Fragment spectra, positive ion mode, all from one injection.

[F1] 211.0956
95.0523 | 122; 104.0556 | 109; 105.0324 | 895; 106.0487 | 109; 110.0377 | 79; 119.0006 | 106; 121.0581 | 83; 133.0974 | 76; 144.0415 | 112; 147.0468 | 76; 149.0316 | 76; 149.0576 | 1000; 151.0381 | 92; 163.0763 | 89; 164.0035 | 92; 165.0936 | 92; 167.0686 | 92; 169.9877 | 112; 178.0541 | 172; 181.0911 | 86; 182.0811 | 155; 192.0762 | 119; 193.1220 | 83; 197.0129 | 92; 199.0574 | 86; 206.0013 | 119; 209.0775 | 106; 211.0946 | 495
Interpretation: The ion is C11H15O4+. A better scan would help confirm this. Much of the strong signal is not assigned to this ion. RT 2.9 min.

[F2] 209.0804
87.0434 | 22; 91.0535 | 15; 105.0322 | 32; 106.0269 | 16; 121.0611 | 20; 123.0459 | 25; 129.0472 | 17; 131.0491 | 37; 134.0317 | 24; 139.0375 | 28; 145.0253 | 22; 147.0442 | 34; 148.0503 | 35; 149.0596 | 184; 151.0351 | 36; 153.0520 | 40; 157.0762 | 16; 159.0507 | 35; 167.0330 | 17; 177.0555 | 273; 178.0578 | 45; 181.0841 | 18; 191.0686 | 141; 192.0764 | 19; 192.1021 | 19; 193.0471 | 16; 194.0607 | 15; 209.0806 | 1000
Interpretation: The ion is C11H13O4+. A better scan would help confirm this. RT 2.9 min.

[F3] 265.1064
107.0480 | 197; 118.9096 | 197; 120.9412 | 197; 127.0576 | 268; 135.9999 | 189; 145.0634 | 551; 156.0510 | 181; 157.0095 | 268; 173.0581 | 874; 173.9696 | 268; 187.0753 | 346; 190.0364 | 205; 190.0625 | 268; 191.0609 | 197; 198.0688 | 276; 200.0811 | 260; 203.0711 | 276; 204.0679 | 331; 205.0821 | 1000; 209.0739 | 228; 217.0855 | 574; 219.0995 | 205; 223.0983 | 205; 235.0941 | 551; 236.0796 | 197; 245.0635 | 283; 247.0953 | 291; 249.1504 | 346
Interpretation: The ion is C14H17O5+. RT 2.9 min.

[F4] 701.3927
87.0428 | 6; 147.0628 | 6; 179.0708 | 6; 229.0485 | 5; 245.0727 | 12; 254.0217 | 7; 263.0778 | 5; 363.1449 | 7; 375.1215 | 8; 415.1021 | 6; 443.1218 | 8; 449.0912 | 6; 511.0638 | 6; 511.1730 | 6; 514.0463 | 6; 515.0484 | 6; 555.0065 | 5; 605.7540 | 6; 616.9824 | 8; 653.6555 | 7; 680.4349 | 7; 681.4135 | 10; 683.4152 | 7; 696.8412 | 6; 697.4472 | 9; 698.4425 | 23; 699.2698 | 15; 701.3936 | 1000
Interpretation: Ion formula probably C30H62NaO16+. This ion alone may not settle the call. RT 2.9 min.

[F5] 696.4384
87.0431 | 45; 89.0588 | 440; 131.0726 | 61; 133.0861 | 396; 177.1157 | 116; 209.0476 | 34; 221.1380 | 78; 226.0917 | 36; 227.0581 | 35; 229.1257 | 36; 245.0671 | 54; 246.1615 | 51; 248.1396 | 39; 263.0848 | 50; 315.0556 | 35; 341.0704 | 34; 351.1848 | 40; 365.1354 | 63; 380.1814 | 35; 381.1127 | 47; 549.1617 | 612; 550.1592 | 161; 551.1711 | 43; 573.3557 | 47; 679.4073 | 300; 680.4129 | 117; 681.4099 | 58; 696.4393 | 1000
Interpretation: Ion formula probably C30H66NO16+. Class: Organooxygen compounds. RT 2.9 min.
Peak assignments: 696.4393 C30H66NO16+ precursor | 679.4073 C30H63O16+ loss of NH3 | 341.0704 C11H17O12+ | 315.0556 C9H15O12+ | 263.0848 C21H11+ | 226.0917 C7H16NO7+ | 221.1380 C10H21O5+ | 133.0861 C6H13O3+ | 89.0588 C4H9O2+ | 87.0431 C4H7O2+

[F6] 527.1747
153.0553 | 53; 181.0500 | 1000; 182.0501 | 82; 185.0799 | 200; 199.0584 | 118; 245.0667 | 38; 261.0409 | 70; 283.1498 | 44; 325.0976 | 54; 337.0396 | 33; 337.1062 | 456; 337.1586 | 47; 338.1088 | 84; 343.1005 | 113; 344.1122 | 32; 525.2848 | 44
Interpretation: [M+H]+ of C24H30O13; a weak lead is COc1cc(C(=O)OCC2OC(Oc3cc(OC)c(OC)c(OC)c3)C(O)C(O)C2O)cc(OC)c1O or something close to it. Class: Tannins. A better scan would help confirm this. RT 2.9 min.
Structure candidates for C24H30O13 [M+H]+, most likely first: 10% COc1cc(C(=O)OCC2OC(Oc3cc(OC)c(OC)c(OC)c3)C(O)C(O)C2O)cc(OC)c1O | 3% COc1cc(OC)c(OC2OC(COC(=O)c3cc(OC)c(O)c(OC)c3)C(O)C(O)C2O)c(OC)c1 (in silico) | 87% not listed
Peak assignments: 343.1005 C15H19O9+ | 185.0799 C9H13O4+ | 181.0500 C9H9O4+ | 153.0553 C8H9O3+

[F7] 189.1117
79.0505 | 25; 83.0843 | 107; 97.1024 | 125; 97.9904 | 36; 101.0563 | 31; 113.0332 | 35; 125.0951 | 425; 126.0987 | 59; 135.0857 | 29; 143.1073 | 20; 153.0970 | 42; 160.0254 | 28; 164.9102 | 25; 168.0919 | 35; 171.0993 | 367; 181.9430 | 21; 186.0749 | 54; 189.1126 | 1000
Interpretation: The ion is C9H17O4+. A better scan would help confirm this. RT 3.0 min.

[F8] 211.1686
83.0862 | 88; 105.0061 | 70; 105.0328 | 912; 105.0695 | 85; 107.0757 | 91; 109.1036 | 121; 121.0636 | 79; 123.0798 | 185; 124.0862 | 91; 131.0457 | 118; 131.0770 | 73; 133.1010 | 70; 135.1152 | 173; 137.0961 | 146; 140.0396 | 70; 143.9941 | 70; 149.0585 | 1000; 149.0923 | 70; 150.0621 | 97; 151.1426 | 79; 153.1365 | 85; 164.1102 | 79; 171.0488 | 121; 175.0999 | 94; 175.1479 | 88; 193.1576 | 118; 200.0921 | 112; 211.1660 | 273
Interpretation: Ion formula probably C13H23O2+. RT 3.0 min.

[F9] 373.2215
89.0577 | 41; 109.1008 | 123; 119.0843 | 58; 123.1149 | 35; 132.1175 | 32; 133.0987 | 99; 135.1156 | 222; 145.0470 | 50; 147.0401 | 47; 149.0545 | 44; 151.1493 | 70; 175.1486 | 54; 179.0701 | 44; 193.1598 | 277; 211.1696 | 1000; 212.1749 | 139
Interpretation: C19H33O7+; most likely C19H32O7 as [M+H]+. No structure assigned. A better scan would help confirm this. RT 3.0 min.
Peak assignments: 211.1696 C13H23O2+ | 179.0701 C10H11O3+ | 175.1486 C13H19+ | 109.1008 C8H13+

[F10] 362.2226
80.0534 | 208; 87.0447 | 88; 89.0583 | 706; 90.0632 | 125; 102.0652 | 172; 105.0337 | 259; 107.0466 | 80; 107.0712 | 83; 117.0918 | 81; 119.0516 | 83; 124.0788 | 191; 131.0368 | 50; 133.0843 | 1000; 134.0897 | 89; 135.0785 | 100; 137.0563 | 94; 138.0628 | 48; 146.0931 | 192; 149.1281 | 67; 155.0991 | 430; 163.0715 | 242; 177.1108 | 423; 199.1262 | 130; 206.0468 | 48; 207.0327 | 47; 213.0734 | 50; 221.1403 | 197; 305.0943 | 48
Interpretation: By mass alone: 149.1281 C6H17N2O2+, 102.0652 C3H8N3O+, 87.0447 C4H7O2+. RT 3.0 min.

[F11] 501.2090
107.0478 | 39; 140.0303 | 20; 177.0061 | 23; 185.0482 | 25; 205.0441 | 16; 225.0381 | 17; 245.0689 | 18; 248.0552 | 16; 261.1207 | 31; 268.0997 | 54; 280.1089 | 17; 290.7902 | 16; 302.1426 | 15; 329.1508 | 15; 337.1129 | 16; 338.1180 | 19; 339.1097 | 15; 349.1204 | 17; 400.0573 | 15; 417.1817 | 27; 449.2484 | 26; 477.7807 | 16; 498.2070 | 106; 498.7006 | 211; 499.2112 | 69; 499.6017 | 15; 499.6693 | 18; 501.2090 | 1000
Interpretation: Ion formula probably C25H34NaO9+. A better scan would help confirm this. RT 3.0 min.

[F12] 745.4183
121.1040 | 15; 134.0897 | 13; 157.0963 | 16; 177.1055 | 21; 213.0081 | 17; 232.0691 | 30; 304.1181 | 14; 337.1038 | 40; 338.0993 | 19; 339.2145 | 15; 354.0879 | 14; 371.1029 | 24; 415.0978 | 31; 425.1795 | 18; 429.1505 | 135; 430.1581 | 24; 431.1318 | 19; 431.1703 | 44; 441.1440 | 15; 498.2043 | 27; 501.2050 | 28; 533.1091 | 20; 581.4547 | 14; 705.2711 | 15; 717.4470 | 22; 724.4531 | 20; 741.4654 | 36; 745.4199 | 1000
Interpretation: Ion formula probably C32H66NaO17+. This ion alone may not settle the call. RT 3.0 min.

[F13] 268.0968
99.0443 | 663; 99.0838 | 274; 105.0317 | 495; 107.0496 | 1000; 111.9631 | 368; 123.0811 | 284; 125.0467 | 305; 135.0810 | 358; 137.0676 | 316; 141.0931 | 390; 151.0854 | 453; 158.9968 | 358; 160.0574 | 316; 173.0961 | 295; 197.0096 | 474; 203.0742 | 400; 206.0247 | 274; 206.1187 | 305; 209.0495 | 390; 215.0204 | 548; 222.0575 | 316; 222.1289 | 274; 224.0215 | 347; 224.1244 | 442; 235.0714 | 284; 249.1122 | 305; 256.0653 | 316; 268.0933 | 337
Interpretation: Ion formula probably C16H14NO3+. RT 3.0 min.

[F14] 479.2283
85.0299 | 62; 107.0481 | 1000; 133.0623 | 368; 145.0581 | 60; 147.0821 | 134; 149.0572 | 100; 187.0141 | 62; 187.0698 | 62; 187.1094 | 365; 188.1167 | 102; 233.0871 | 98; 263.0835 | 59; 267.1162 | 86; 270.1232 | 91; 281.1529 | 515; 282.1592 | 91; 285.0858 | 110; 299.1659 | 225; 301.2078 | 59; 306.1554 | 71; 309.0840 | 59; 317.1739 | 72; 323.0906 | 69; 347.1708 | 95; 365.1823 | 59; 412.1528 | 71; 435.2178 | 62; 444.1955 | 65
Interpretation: C25H35O9+; most likely C25H34O9 as [M+H]+. No structure assigned. RT 3.0 min.
Structure candidates for C25H34O9 [M+H]+, most likely first: 29% OCC1OC(OC(CCc2ccc(O)cc2)CC(O)CCc2ccc(O)cc2)C(O)C(O)C1O | 15% OCC1OC(OC(CCCCc2ccc(O)c(O)c2)CCc2ccc(O)cc2)C(O)C(O)C1O | 4% OCC1OC(OC(CCc2ccc(O)cc2)C(O)CCCc2ccc(O)cc2)C(O)C(O)C1O | 52% not listed
Peak assignments: 347.1708 C16H27O8+ | 317.1739 C19H25O4+ | 281.1529 C19H21O2+ | 107.0481 C7H7O+

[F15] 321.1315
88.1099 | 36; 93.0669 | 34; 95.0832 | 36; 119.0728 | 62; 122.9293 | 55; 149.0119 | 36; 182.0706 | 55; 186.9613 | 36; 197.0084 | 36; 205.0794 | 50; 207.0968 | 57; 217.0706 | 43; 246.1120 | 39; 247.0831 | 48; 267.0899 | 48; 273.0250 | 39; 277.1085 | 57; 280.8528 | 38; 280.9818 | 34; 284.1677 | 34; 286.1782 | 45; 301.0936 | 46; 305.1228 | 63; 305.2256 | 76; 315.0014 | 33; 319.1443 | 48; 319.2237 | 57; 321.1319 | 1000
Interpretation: Ion formula probably C17H21O6+. A better scan would help confirm this. RT 3.0 min.

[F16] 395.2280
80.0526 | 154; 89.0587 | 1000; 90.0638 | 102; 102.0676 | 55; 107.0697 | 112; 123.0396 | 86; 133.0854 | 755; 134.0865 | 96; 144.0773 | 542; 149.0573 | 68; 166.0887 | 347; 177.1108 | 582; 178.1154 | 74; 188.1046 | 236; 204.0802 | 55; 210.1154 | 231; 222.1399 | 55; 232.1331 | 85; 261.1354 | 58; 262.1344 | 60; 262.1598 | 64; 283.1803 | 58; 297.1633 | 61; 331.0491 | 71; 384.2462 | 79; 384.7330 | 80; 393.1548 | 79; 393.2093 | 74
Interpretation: By mass alone: 107.0697 C4H11O3+, 89.0587 C4H9O2+. RT 3.1 min.

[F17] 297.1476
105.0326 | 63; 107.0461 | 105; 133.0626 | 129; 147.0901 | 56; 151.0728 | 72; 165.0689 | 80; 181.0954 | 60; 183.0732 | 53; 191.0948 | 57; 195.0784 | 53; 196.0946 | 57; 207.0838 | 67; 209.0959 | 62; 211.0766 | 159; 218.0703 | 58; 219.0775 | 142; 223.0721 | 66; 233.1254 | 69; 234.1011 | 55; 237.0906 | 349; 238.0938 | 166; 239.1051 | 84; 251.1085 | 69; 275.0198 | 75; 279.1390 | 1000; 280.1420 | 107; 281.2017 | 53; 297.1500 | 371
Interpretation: C19H21O3+; most likely C19H20O3 as [M+H]+. No structure assigned. RT 3.1 min.
Structure candidates for C19H20O3 [M+H]+, most likely first: 25% Cryptotanshinone, CC1COC2=C1C(=O)C(=O)c1c2ccc2c1CCCC2(C)C | 7% C=CCc1cc(-c2cc(CC3OC3C)ccc2O)ccc1O | 68% not listed
Peak assignments: 297.1500 C19H21O3+ precursor | 279.1390 C19H19O2+ loss of H2O | 239.1051 C16H15O2+ loss of C3H6O | 237.0906 C16H13O2+ loss of C3H8O | 209.0959 C15H13O+ loss of C4H8O2 | 165.0689 C13H9+ | 105.0326 C7H5O+

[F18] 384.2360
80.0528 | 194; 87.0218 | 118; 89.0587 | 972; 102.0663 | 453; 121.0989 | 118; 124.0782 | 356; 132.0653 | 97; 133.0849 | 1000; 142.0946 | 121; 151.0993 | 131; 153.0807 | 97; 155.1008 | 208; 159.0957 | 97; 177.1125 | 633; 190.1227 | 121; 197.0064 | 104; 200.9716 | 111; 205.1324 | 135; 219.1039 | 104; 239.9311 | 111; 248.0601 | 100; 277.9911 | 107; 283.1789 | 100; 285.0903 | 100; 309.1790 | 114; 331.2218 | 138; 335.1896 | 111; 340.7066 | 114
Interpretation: Ion formula probably C20H34NO6+. A better scan would help confirm this. RT 3.1 min.
Peak assignments: 283.1789 C15H25NO4+• | 190.1227 C12H16NO+ | 177.1125 C8H17O4+ | 151.0993 C9H13NO+• | 133.0849 C6H13O3+ | 132.0653 C5H10NO3+ | 89.0587 C4H9O2+

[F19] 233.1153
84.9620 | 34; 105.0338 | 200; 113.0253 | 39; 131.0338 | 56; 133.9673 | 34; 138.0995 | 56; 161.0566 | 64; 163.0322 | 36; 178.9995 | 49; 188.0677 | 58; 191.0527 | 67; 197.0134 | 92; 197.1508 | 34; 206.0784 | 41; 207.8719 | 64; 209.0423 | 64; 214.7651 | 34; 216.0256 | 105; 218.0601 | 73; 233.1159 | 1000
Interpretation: Ion formula probably C12H18NaO3+. A better scan would help confirm this. RT 3.1 min.

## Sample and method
Species: Homo sapiens
Instrument: maXis
Study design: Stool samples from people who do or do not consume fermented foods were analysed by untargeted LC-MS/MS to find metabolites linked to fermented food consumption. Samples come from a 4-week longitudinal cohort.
Material: feces
Data set: Danone fermentation study
